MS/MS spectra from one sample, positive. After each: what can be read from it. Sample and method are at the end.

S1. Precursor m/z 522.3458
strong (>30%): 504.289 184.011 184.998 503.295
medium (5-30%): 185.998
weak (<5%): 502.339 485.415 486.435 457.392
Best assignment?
Ion formula probably C26H51NO7P+. What was isolated is the M+2 isotope of that ion. RT = 6.6 min

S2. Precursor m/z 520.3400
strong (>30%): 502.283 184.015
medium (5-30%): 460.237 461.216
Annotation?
The ion is C26H51NO7P+. A better scan would help confirm this. Some main peaks are unassigned, so the spectrum may be mixed. RT = 7.3 min

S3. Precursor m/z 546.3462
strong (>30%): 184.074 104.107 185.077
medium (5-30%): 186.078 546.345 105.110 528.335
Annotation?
Ion formula probably C28H51NO7P+. What was isolated is the M+2 isotope of that ion. RT = 6.7 min

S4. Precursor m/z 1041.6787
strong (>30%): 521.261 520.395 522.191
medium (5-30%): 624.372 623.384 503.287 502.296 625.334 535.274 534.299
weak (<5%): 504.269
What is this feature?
Ion formula probably C52H101N2O14P2+. What was isolated is the M+2 isotope of that ion. RT = 6.8 min

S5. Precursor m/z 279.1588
strong (>30%): 149.023 [C8H5O3+]
medium (5-30%): 95.085 [C7H11+] 109.101 [C8H13+] 123.117 [C9H15+]
weak (<5%): 137.133 [C10H17+] 173.133
Which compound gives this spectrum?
Tentatively Dibutyl phthalate, CCCCOC(=O)c1ccccc1C(=O)OCCCC or a related isomer (C16H22O4, [M+H]+). Likely class: Benzene and substituted derivatives. RT = 7.2 min.
Candidates for C16H22O4 [M+H]+, with the chance of each: Dibutyl phthalate, CCCCOC(=O)c1ccccc1C(=O)OCCCC 51% | Diisobutyl phthalate, CC(C)COC(=O)c1ccccc1C(=O)OCC(C)C 7% | MEHP, CCCCC(CC)COC(=O)c1ccccc1C(=O)O 5% | none of these 37%

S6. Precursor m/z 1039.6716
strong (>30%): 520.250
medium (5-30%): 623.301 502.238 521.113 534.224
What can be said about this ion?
Ion formula probably C52H101N2O14P2+. A better scan would help confirm this. Some main peaks are unassigned, so the spectrum may be mixed. RT = 6.8 min

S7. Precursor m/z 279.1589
strong (>30%): 149.023 [C8H5O3+]
weak (<5%): 184.071 240.099
Which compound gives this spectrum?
Tentatively Dibutyl phthalate, CCCCOC(=O)c1ccccc1C(=O)OCCCC or a related isomer (C16H22O4, [M+H]+). RT = 6.5 min.
Candidates for C16H22O4 [M+H]+, with the chance of each: Dibutyl phthalate, CCCCOC(=O)c1ccccc1C(=O)OCCCC 52% | Diisobutyl phthalate, CC(C)COC(=O)c1ccccc1C(=O)OCC(C)C 7% | MEHP, CCCCC(CC)COC(=O)c1ccccc1C(=O)O 5% | none of these 36%

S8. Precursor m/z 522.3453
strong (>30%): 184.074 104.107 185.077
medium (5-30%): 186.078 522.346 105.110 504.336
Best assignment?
Tentatively the lipid LPC 18:2 (C26H50NO7P, [M+H]+). What was isolated is the M+2 isotope of that ion. RT = 6.8 min

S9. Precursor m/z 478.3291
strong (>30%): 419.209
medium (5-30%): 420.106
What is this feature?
Ion formula probably C24H49NO6P+. RT = 7.5 min

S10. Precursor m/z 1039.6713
strong (>30%): 184.074 [C5H15NO4P+] 520.340 104.107 [C5H14NO+]
medium (5-30%): 502.330
weak (<5%): 258.110 125.000
Best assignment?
Ion formula probably C52H101N2O14P2+. Likely class: Glycerophospholipids. RT = 7.0 min

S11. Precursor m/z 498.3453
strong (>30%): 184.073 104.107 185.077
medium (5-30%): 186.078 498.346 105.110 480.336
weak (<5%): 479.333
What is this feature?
Ion formula probably C24H51NO7P+. Likely class: Glycerophospholipids. What was isolated is the M+2 isotope of that ion. RT = 7.5 min

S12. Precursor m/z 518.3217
strong (>30%): 459.249 [C21H41NaO7P+ loss of C3H9N] 146.982 [C2H5NaO4P+] 518.322 [precursor]
medium (5-30%): 313.274 [C19H37O3+]
Which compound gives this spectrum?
Tentatively the lipid LPC 16:0 (C24H50NO7P, [M+Na]+). RT = 7.2 min

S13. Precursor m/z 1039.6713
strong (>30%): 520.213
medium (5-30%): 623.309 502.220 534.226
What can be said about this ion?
Ion formula probably C52H101N2O14P2+. A better scan would help confirm this. Some main peaks are unassigned, so the spectrum may be mixed. RT = 7.0 min

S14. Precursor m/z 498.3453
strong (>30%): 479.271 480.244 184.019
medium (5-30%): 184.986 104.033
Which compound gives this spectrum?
Ion formula probably C24H51NO7P+. What was isolated is the M+2 isotope of that ion. RT = 7.5 min

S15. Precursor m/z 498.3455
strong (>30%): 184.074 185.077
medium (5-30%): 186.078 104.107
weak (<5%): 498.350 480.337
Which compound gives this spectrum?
Ion formula probably C24H51NO7P+. What was isolated is the M+2 isotope of that ion. RT = 7.4 min

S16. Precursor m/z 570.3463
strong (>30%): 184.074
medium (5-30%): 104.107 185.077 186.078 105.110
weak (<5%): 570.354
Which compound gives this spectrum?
Probably LPC 22:6, C30H50NO7P, as [M+H]+. What was isolated is the M+2 isotope of that ion. RT = 6.6 min

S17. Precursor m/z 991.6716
strong (>30%): 496.310
medium (5-30%): 599.350 [C28H57O9P2+] 478.319 510.292 497.207
Which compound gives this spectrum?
The ion is C48H101N2O14P2+. A better scan would help confirm this. RT = 7.5 min

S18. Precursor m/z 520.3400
strong (>30%): 184.074 [C5H15NO4P+] 104.107 [C5H14NO+]
medium (5-30%): 520.340 [precursor] 502.330 [C26H49NO6P+ loss of H2O] 146.982
weak (<5%): 461.255
What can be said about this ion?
Likely formula C26H50NO7P ([M+H]+, ion C26H51NO7P+). Likely class: Glycerophospholipids. RT = 7.3 min

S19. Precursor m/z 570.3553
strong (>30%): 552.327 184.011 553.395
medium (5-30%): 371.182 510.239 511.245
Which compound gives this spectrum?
Ion formula probably C30H53NO7P+. A better scan would help confirm this. Some main peaks are unassigned, so the spectrum may be mixed. RT = 7.1 min

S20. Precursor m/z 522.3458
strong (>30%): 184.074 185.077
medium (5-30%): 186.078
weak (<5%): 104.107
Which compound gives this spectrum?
Tentatively the lipid LPC 18:2 (C26H50NO7P, [M+H]+). What was isolated is the M+2 isotope of that ion. RT = 6.6 min

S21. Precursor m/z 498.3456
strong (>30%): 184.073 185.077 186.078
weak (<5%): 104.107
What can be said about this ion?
Ion formula probably C24H51NO7P+. What was isolated is the M+2 isotope of that ion. RT = 7.2 min

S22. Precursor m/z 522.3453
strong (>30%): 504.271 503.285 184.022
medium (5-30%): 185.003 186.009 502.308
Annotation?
Ion formula probably C26H51NO7P+. What was isolated is the M+2 isotope of that ion. RT = 6.8 min

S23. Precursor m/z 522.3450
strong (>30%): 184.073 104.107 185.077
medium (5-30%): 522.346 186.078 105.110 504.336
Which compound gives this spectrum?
Precursor loses H2O to 504.336. Fragments with one fitting formula: 104.107 C5H14NO+. Formula: undetermined. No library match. RT = 7.0 min

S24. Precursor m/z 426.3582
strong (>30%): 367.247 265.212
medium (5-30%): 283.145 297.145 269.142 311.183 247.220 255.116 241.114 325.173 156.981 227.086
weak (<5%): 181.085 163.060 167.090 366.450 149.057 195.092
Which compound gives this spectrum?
Ion formula probably C25H48NO4+. A better scan would help confirm this. Some main peaks are unassigned, so the spectrum may be mixed. RT = 7.4 min

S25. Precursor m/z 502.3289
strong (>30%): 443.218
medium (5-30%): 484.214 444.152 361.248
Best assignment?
Ion formula probably C26H49NO6P+. A better scan would help confirm this. RT = 6.8 min

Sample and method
Source: Homo sapiens
Mass spectrometer: LTQ Velos ETD
Clinical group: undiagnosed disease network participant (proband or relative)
Material: blood plasma
Method: LC-MS/MS lipidomics positive mode
Dataset: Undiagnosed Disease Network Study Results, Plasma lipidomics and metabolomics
